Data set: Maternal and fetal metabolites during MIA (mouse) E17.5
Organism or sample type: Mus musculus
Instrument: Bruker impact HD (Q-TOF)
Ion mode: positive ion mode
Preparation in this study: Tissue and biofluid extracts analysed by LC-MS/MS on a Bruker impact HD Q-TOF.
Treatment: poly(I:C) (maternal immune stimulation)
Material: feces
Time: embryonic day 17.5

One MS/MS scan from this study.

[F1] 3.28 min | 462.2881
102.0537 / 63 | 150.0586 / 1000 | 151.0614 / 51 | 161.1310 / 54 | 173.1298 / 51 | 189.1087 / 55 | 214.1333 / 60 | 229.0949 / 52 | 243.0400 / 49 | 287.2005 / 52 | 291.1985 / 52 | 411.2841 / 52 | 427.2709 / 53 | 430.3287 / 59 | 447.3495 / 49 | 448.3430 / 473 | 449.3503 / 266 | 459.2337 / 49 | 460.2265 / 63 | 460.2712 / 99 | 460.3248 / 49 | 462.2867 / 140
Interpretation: Tentative composition C23H44NO6S+. A better scan would help confirm this.
